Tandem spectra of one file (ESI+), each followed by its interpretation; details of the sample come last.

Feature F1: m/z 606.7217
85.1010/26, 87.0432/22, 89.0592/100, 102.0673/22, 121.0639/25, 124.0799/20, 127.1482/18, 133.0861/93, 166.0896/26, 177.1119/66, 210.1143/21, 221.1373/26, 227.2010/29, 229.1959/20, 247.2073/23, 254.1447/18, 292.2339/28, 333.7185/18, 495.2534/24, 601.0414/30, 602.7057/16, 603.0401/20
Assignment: By mass alone: 133.0861 C6H13O3+, 127.1482 C9H19+, 89.0592 C4H9O2+, 87.0432 C4H7O2+, 85.1010 C6H13+. Often a marker: 133.0861 (polyethylene glycol unit), 89.0592 (polyethylene glycol unit); isomers are possible. Retention time: 6.1 min.

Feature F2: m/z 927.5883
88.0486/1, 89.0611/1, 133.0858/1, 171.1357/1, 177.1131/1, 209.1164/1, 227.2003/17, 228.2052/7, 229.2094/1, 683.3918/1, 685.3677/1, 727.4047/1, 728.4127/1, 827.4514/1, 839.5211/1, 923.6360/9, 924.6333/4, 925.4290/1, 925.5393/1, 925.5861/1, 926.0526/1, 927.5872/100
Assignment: Best ion formula, uncertain: C44H88NaO18+. This scan alone may not settle the call. Retention time: 6.2 min.

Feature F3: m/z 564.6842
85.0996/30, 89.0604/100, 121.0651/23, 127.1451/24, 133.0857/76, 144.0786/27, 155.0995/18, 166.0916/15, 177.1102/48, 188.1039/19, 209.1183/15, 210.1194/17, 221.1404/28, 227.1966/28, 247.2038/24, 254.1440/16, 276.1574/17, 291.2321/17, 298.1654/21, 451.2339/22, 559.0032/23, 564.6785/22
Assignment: By mass alone: 121.0651 C8H9O+, 89.0604 C4H9O2+. Often a marker: 89.0604 (polyethylene glycol unit); isomers are possible. Retention time: 6.2 min.

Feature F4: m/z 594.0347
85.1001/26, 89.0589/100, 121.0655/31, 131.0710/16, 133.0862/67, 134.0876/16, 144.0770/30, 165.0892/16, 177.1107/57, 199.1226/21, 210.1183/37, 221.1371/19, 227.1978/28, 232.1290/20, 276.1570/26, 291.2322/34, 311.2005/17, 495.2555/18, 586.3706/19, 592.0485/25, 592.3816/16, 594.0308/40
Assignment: By mass alone: 133.0862 C6H13O3+, 121.0655 C8H9O+, 89.0589 C4H9O2+, 85.1001 C6H13+. Often a marker: 133.0862 (polyethylene glycol unit), 89.0589 (polyethylene glycol unit); isomers are possible. Retention time: 6.1 min.

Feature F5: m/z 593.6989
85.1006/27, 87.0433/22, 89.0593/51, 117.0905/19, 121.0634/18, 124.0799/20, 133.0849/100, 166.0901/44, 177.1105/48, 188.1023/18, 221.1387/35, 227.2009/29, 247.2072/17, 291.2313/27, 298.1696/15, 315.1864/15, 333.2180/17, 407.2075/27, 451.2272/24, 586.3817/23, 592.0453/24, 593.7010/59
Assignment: By mass alone: 89.0593 C4H9O2+, 87.0433 C4H7O2+, 85.1006 C6H13+. Often a marker: 89.0593 (polyethylene glycol unit); isomers are possible. Retention time: 6.2 min.

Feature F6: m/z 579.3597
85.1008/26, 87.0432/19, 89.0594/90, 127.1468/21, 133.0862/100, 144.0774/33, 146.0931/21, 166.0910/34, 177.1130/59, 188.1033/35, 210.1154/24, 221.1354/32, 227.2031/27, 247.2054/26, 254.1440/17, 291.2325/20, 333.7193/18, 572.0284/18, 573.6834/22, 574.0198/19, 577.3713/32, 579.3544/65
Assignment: By mass alone: 133.0862 C6H13O3+, 89.0594 C4H9O2+, 87.0432 C4H7O2+, 85.1008 C6H13+. Often a marker: 133.0862 (polyethylene glycol unit), 89.0594 (polyethylene glycol unit); isomers are possible. Retention time: 6.2 min.

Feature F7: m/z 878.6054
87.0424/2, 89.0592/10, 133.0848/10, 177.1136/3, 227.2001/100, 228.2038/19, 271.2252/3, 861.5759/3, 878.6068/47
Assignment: [M+NH4]+ of C42H84O17; probably CCCCCCCCCCCC(=O)OCCOCCOCCOCCOCCOCCOCCOCCOCCOCCOCCOCCOCCOCCOCCO or a near isomer. Retention time: 6.2 min.
Chance of each structure for C42H84O17 [M+NH4]+: CCCCCCCCCCCC(=O)OCCOCCOCCOCCOCCOCCOCCOCCOCCOCCOCCOCCOCCOCCOCCO 0.76; other 0.24
Peak formulas, by exact mass: 89.0592: C4H9O2+; 133.0848: C6H13O3+; 227.2001: C14H27O2+; 878.6068: C42H88NO17+ (precursor)

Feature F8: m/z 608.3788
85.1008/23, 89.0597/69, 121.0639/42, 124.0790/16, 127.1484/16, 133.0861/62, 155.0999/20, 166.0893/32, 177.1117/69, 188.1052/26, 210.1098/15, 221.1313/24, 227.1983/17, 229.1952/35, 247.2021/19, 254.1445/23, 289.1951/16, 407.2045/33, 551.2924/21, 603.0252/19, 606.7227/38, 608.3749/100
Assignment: By mass alone: 133.0861 C6H13O3+, 127.1484 C9H19+, 89.0597 C4H9O2+, 85.1008 C6H13+. Often a marker: 133.0861 (polyethylene glycol unit), 89.0597 (polyethylene glycol unit); isomers are possible. Retention time: 6.2 min.

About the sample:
Sample origin: Homo sapiens
Instrument: maXis impact HD
Preparation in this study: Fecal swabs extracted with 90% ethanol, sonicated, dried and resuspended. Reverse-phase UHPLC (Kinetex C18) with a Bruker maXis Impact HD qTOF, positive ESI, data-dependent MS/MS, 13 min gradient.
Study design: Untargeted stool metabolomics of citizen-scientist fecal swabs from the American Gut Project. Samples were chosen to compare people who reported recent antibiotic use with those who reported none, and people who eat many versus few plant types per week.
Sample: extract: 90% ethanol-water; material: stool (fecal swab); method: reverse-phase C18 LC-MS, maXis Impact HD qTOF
Title: American Gut Phase 1 - Metabolomics
